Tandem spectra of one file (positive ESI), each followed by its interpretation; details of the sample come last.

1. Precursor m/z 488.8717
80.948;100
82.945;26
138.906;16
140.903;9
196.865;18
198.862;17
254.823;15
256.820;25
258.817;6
Reads as inorganic or metal-containing ion. Eluted at 15 s.

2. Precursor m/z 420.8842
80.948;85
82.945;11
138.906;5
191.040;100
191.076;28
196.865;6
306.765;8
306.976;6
Reads as inorganic or metal-containing ion. This scan alone may not settle the call. Eluted at 15 s.

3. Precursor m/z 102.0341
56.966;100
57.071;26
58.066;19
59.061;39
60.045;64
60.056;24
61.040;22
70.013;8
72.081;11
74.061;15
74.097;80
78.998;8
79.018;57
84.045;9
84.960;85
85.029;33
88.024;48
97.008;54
Not annotated. Eluted at 599 s.

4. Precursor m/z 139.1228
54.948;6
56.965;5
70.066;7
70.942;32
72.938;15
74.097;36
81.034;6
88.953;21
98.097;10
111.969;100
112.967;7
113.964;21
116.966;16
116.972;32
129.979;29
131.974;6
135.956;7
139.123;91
Best ion formula, uncertain: C8H15N2+. This spectrum alone may not be enough to confirm it. Some main peaks are unassigned, so the spectrum may be mixed. Eluted at 588 s.

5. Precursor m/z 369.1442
80.948;18
82.945;12
89.060;8
90.977;26
96.922;17
106.065;100 "C7H8N+"
107.069;11
120.081;30 "C8H10N+"
130.065;9 "C9H8N+"
158.060;25 "C10H8NO+"
164.920;17
176.070;27 "C10H10NO2+"
200.070;34 "C12H10NO2+"
208.112;9 "C15H14N+"
246.076;14 "C13H12NO4+"
289.277;7
323.137;10
369.145;40 "precursor"
Ion C20H21N2O5+, likely [M+H]+ of C20H20N2O5; structure open. Likely class: Carboxylic acids and derivatives. This scan alone may not settle the call. Eluted at 210 s.
Ranked candidates for C20H20N2O5 [M+H]+: O=C(O)CC(N=Cc1ccccc1)C(=O)NC(Cc1ccccc1)C(=O)O (in silico) 12%; O=C(O)CC1NC(c2ccccc2)N(C(Cc2ccccc2)C(=O)O)C1=O (in silico) 4%; none of these 84%

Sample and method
Sample origin: Homo sapiens
Acquired on: Q Exactive
Material: blood plasma
Dataset: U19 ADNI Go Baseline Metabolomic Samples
